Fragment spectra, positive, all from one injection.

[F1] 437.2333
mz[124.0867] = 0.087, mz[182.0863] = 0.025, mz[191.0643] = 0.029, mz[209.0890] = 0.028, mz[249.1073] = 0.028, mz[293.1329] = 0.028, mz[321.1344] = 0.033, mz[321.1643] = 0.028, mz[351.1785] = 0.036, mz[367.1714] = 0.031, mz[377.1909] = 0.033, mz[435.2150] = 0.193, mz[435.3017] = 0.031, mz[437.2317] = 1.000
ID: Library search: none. No formula scored well. Low-mass fragments fit 124.0867 C6H10N3+. RT = 10.9 min

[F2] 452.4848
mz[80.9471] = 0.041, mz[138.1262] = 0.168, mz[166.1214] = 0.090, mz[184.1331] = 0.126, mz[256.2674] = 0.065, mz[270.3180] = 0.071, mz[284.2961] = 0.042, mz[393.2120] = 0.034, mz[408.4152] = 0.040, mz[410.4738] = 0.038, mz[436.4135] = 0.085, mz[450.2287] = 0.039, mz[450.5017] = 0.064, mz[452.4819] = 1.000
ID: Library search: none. No formula scored well. Mass differences fit C2H2O to 410.4738. RT = 10.1 min

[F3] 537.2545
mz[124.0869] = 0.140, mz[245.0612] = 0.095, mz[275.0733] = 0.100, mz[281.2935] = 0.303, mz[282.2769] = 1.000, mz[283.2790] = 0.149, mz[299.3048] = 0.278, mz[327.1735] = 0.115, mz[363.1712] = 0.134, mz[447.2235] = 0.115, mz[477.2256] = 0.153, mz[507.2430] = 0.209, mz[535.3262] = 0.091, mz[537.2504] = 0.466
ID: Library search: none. No formula scored well. Mass differences fit CH2O to 507.2430. Low-mass fragments fit 124.0869 C6H10N3+. RT = 10.5 min

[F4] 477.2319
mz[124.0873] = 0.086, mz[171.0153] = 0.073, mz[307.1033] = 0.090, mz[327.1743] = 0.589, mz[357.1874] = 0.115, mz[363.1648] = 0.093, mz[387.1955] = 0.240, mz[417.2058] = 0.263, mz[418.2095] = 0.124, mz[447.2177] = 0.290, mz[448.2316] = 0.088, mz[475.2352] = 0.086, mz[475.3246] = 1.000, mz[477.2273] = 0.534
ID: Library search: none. No formula scored well. Low-mass fragments fit 124.0873 C6H10N3+. RT = 10.2 min

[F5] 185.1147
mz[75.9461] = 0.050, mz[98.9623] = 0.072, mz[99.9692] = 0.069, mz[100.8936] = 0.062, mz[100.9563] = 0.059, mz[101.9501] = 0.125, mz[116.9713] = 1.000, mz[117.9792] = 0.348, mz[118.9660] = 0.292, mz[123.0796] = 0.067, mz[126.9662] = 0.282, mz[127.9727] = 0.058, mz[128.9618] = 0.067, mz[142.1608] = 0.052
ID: Likely inorganic or metal-containing ion. RT = 10.3 min

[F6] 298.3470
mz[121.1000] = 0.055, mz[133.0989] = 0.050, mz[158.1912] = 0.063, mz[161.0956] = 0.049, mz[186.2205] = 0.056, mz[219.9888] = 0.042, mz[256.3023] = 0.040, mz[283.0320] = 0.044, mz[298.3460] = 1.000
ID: Ion formula probably C20H44N+. RT = 9.5 min

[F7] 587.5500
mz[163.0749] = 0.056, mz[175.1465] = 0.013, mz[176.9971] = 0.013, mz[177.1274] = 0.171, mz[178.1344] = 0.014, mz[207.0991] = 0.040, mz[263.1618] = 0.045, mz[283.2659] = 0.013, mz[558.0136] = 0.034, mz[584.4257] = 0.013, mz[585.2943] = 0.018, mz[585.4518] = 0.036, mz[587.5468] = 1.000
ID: The ion is C36H72N2NaO2+. Another ion of the same compound would help confirm this. RT = 9.6 min

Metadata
Instrument: maXis
Preparation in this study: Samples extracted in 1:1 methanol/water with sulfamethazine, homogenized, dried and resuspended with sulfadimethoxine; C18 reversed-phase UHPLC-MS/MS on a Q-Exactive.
Run type: pooled QC
Keywords: mouse, enteric nervous system
